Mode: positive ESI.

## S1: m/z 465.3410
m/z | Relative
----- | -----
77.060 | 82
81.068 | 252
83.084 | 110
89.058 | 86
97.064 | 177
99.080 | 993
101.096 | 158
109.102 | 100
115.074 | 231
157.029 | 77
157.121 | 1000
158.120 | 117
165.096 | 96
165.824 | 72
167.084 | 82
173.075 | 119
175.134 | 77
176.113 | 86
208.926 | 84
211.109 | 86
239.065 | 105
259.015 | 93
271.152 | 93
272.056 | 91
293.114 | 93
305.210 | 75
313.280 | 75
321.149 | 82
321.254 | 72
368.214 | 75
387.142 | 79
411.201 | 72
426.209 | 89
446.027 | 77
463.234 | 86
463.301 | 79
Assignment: Tentative composition C24H49O8+. A better scan would help confirm this. tR 3.5 min.

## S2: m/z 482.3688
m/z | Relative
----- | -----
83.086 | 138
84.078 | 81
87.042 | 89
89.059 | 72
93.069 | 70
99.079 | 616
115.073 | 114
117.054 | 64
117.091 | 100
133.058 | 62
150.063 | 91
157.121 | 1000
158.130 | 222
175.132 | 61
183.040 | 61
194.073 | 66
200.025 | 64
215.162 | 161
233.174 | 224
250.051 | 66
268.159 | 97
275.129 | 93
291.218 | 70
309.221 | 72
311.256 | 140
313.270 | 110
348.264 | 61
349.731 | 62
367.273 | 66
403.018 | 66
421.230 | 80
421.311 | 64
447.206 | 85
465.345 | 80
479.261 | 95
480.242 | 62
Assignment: Tentative composition C24H52NO8+. Another ion of the same compound would help confirm this. tR 3.5 min.
Fragment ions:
  291.218 = C15H31O5+
  233.174 = C12H25O4+
  175.132 = C9H19O3+
  157.121 = C9H17O2+
  117.091 = C6H13O2+
  117.054 = C5H9O3+
  93.069 = C7H9+
  89.059 = C4H9O2+
  83.086 = C6H11+

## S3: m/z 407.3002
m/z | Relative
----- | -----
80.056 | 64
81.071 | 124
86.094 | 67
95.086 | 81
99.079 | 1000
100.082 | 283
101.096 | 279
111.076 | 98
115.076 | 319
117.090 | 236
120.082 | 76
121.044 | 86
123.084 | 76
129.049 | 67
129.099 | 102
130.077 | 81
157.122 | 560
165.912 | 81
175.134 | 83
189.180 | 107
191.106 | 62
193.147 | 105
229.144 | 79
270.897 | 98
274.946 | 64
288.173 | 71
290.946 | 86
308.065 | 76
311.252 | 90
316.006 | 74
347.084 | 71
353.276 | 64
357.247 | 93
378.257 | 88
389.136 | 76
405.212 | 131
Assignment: Tentative composition C21H43O7+. tR 3.3 min.

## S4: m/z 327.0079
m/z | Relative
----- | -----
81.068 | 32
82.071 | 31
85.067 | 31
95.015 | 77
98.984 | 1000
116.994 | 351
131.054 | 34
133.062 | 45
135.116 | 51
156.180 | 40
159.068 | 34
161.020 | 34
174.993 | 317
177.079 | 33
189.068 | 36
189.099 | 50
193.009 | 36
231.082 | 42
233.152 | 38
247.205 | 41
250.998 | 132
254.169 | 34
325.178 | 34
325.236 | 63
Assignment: Tentatively Tris(1-chloro-2-propyl)phosphate, CC(CCl)OP(=O)(OC(C)CCl)OC(C)CCl or a related isomer (C9H18Cl3O4P, [M+H]+). Class: Organic phosphoric acids and derivatives. tR 3.4 min.
Structure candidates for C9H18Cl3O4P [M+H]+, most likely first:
  24% Tris(1-chloro-2-propyl)phosphate, CC(CCl)OP(=O)(OC(C)CCl)OC(C)CCl
  18% Tris(2-chloropropyl) phosphate, CC(Cl)COP(=O)(OCC(C)Cl)OCC(C)Cl
  58% none of these

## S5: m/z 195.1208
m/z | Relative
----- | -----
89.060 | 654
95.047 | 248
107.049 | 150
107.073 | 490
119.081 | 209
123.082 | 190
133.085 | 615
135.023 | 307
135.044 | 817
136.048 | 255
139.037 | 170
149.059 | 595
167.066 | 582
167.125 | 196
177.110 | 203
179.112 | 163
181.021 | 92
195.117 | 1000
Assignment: Tentative composition C11H16NO2+. What was isolated is the M+1 isotope of that ion. tR 3.4 min.

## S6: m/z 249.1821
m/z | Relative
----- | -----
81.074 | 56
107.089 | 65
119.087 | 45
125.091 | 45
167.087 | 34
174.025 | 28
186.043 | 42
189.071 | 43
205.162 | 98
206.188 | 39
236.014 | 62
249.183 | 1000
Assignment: Tentative composition C14H26NaO2+. Another ion of the same compound would help confirm this. tR 3.6 min.

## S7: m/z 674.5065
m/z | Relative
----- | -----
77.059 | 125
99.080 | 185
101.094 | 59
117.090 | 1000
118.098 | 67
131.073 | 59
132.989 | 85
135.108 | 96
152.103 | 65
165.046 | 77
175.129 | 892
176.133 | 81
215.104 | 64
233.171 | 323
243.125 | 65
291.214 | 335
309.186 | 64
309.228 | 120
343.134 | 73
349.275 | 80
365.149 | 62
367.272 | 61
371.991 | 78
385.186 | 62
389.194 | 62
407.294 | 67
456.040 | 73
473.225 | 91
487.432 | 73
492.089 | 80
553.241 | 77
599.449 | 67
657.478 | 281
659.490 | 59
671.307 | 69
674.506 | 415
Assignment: Tentative composition C33H72NO12+. Another ion of the same compound would help confirm this. tR 3.4 min.

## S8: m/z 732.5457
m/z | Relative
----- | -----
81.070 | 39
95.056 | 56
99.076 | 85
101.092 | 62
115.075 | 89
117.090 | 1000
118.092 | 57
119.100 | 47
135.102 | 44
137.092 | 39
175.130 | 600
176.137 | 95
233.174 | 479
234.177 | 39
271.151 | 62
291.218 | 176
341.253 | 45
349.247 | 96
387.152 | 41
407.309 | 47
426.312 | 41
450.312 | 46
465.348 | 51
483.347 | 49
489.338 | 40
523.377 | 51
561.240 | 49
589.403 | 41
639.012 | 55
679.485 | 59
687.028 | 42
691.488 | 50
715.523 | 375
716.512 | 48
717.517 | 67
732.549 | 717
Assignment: Tentatively PPG (12), CC(O)COC(C)COC(C)COC(C)COC(C)COC(C)COC(C)COC(C)COC(C)COC(C)COC(C)COC(C)CO (C36H74O13, [M+NH4]+). Class: Organooxygen compounds. tR 3.5 min.
Structure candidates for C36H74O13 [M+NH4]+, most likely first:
  52% PPG (12), CC(O)COC(C)COC(C)COC(C)COC(C)COC(C)COC(C)COC(C)COC(C)COC(C)COC(C)COC(C)CO
  48% none of these
Fragment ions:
  732.549 = C36H78NO13+ precursor
  716.512 = C35H74NO13+ (CH4 lost)
  715.523 = C36H75O13+ (NH3 lost)
  233.174 = C12H25O4+
  135.102 = C6H15O3+
  117.090 = C6H13O2+
  115.075 = C6H11O2+

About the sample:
MS platform: maXis
This injection: run type: blank
Study: AMG 500 09202016
Keywords: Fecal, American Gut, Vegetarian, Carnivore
